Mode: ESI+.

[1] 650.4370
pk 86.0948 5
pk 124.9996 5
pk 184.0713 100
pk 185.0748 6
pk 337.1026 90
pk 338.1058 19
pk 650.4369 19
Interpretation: Best ion formula, uncertain: C33H65NO9P+. This scan alone may not settle the call. Observed at 587 s.

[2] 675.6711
pk 69.0676 5
pk 71.0837 4
pk 83.0847 10 [C6H11+]
pk 95.0855 7 [C7H11+]
pk 97.0991 7
pk 100.0749 5 [C5H10NO+]
pk 125.1265 4
pk 128.1055 5 [C7H14NO+]
pk 135.1149 7 [C10H15+]
pk 139.1116 4
pk 149.1304 4
pk 163.0763 4
pk 184.0724 6
pk 240.2335 4
pk 321.3131 7
pk 337.1027 24
pk 338.1064 4
pk 338.3389 100 [C22H44NO+]
pk 339.3406 9
pk 365.1338 27
Interpretation: A weak lead: FA 22:1 amide, C22H43NO, [2M+H]+. Another ion of the same compound would help confirm this. Observed at 673 s.

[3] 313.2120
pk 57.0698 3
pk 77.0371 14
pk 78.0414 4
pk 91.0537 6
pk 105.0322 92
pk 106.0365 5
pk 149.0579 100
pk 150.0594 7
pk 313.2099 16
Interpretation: Fragments with one fitting formula: 91.0537 C7H7+, 77.0371 C6H5+. Candidate ion formulas, none certain: C19H30NaO2+ (score 0.09, explains 80%). Observed at 552 s.

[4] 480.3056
pk 44.0490 18 [C2H6N+]
pk 55.0539 9 [C4H7+]
pk 62.0591 27 [C2H8NO+]
pk 67.0532 6 [C5H7+]
pk 69.0684 8 [C5H9+]
pk 71.0853 9 [C5H11+]
pk 83.0840 15 [C6H11+]
pk 86.0959 17 [C5H12N+]
pk 93.0678 6
pk 95.0838 9 [C7H11+]
pk 98.9829 14 [H4O4P+]
pk 104.1060 24 [C5H14NO+]
pk 121.0972 6
pk 124.9982 18 [C2H6O4P+]
pk 155.0097 6 [C3H8O5P+]
pk 184.0705 16 [C5H15NO4P+]
pk 216.0609 6 [C5H15NO6P+]
pk 308.2888 9
pk 339.2874 100
pk 340.2898 20
pk 341.2979 7
pk 396.1136 5
pk 419.2530 9 [C21H40O6P+ loss of C2H7NO]
pk 462.2937 12 [C23H45NO6P+ loss of H2O]
pk 463.2951 6
pk 480.3048 31 [C23H47NO7P+ (precursor)]
Interpretation: Composition C23H47NO7P+; not identified further. Likely class: Glycerophospholipids. Observed at 530 s.

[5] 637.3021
pk 57.0686 15 [C4H9+]
pk 83.0474 6 [C5H7O+]
pk 91.0532 5 [C7H7+]
pk 133.1006 3 [C10H13+]
pk 147.1147 23 [C11H15+]
pk 148.1193 3
pk 151.0155 3
pk 161.1295 3
pk 163.0142 3 [C5H8O4P+]
pk 169.0739 2
pk 175.0145 2
pk 184.0711 4
pk 227.0475 2
pk 239.0444 9 [C11H12O4P+]
pk 295.1035 3 [C8H25O7P2+]
pk 337.0218 52 [C18H10O5P+]
pk 338.0272 7
pk 339.0281 2
pk 393.0838 32
pk 394.0879 10
pk 411.0958 2
pk 469.1143 9 [C21H27O8P2+]
pk 525.1766 14 [C25H35O8P2+]
pk 526.1829 8 [C25H36O8P2+•]
pk 581.2399 31
pk 582.2428 6
pk 637.3022 100 [C33H51O8P2+ (precursor)]
Interpretation: C33H51O8P2+; most likely C33H50O8P2 as [M+H]+. No structure assigned. Observed at 604 s.
Structure candidates for C33H50O8P2 [M+H]+, most likely first: CC(C)(C)c1ccc(OP2(=O)OCC3(CO2)COP(=O)(Oc2ccc(C(C)(C)C)cc2C(C)(C)C)OC3)c(C(C)(C)C)c1, p=48%; not listed, p=52%

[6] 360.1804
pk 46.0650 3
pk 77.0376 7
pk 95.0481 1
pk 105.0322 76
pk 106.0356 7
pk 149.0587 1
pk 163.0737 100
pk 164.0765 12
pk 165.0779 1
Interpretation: Fragments with one fitting formula: 77.0376 C6H5+. Candidate ion formulas, none certain: C20H27ClN3O+ (score 0.37, explains 81%). Observed at 722 s.

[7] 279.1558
pk 57.0682 4
pk 121.0276 11 [C7H5O2+]
pk 149.0213 100 [C8H5O3+]
pk 150.0252 13
pk 156.8858 8
Interpretation: C16H23O4+; most likely C16H22O4 as [M+H]+. No structure assigned. Likely class: Benzene and substituted derivatives. Observed at 526 s.
Structure candidates for C16H22O4 [M+H]+, most likely first: Octyl hydrogen phthalate, CCCCCCCCOC(=O)c1ccccc1C(=O)O, p=30%; Dibutyl phthalate, CCCCOC(=O)c1ccccc1C(=O)OCCCC, p=7%; not listed, p=63%

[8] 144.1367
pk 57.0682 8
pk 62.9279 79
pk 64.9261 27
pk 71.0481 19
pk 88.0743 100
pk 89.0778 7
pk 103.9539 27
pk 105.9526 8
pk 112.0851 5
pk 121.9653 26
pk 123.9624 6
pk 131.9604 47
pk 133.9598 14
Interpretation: C8H18NO+; most likely C8H17NO as [M+H]+. No structure assigned. Much of the strong signal is not assigned to this ion. Observed at 691 s.

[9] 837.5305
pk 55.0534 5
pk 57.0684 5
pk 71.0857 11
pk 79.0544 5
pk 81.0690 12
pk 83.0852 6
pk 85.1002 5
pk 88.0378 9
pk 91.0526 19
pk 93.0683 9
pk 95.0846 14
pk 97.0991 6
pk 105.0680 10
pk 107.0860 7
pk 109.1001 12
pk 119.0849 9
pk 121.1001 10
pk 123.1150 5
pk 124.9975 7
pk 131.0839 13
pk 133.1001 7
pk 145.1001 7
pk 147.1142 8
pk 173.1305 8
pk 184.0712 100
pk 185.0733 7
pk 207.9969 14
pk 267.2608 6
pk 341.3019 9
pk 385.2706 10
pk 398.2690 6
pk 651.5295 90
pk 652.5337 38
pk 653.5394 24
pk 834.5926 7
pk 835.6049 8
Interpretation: Fragments with one fitting formula: 173.1305 C13H17+, 145.1001 C11H13+, 133.1001 C10H13+, 131.0839 C10H11+, 123.1150 C9H15+, 121.1001 C9H13+, 119.0849 C9H11+, 109.1001 C8H13+, 95.0846 C7H11+, 93.0683 C7H9+, 91.0526 C7H7+, 88.0378 C3H6NO2+, 85.1002 C6H13+, 83.0852 C6H11+, 81.0690 C6H9+, 55.0534 C4H7+. Observed at 641 s.

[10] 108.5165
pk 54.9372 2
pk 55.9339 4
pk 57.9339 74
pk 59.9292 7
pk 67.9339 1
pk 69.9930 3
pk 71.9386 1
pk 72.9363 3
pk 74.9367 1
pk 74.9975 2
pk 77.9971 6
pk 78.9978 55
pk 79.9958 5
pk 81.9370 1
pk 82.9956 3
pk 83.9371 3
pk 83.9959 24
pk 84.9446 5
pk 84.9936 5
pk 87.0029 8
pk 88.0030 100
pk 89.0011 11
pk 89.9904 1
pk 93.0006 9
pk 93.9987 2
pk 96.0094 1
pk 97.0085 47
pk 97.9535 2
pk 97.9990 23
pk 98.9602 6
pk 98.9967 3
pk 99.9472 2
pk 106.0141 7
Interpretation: Reads as inorganic or metal-containing ion. This scan alone may not settle the call. Observed at 528 s.

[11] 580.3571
pk 71.0718 3
pk 86.0956 10 [C5H12N+]
pk 87.0998 2
pk 104.1076 3
pk 124.9981 11 [C2H6O4P+]
pk 149.0603 3
pk 163.0689 2
pk 184.0714 100 [C5H15NO4P+]
pk 185.0726 4
pk 577.5128 2
pk 580.3571 36 [C28H55NO9P+ (precursor)]
Interpretation: C28H55NO9P+; most likely C28H54NO9P as [M+H]+. No structure assigned. Likely class: Glycerophospholipids. Observed at 538 s.

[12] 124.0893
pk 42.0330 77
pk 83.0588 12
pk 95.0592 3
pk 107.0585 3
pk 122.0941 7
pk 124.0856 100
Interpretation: Unknown. Observed at 715 s.

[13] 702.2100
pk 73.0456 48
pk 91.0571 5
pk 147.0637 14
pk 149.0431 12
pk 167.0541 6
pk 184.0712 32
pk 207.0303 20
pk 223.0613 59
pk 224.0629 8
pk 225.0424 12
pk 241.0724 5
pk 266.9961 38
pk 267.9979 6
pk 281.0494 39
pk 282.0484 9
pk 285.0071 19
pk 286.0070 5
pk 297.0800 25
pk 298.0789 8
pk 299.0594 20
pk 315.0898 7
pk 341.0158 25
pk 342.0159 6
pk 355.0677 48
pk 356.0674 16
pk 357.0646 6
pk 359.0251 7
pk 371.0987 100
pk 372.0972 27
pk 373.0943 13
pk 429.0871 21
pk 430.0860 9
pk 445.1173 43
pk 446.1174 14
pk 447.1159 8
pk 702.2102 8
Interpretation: Fragments with one fitting formula: 149.0431 C5H9O5+, 147.0637 C6H11O4+. Observed at 680 s.

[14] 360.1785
pk 77.0375 10 [C6H5+]
pk 105.0325 100 [C7H5O+]
pk 106.0362 6
pk 117.0687 2
pk 163.0735 85 [C10H11O2+]
pk 164.0763 10
Interpretation: [M+NH4]+ of C20H22O5; probably Di(propylene glycol) dibenzoate, CC(COCC(C)OC(=O)c1ccccc1)OC(=O)c1ccccc1 or a near isomer. Likely class: Benzene and substituted derivatives. Observed at 515 s.
Structure candidates for C20H22O5 [M+NH4]+, most likely first: Di(propylene glycol) dibenzoate, CC(COCC(C)OC(=O)c1ccccc1)OC(=O)c1ccccc1, p=31%; 2-(2-benzoyloxypropoxy)propyl benzoate, CC(COC(=O)c1ccccc1)OCC(C)OC(=O)c1ccccc1, p=14%; 2-(1-benzoyloxypropan-2-yloxy)propyl benzoate, CC(COC(=O)c1ccccc1)OC(C)COC(=O)c1ccccc1, p=6%; 3-(3-benzoyloxypropoxy)propyl benzoate, O=C(OCCCOCCCOC(=O)c1ccccc1)c1ccccc1, p=4%; not listed, p=45%

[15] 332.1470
pk 77.0370 5 [C6H5+]
pk 95.0476 1
pk 105.0322 50 [C7H5O+]
pk 106.0357 4
pk 149.0580 100 [C9H9O2+]
pk 150.0616 10
Interpretation: [M+NH4]+ of C18H18O5; probably Diethylene glycol dibenzoate, O=C(OCCOCCOC(=O)c1ccccc1)c1ccccc1 or a near isomer. Likely class: Benzene and substituted derivatives. Observed at 666 s.
Structure candidates for C18H18O5 [M+NH4]+, most likely first: Diethylene glycol dibenzoate, O=C(OCCOCCOC(=O)c1ccccc1)c1ccccc1, p=48%; not listed, p=52%

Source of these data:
Instrument: impact II
Run type: pooled QC
Dataset: Analysis of dietary 13C6 isotope tracing through untargeted metabolomics - Reversephasepositive part
Repository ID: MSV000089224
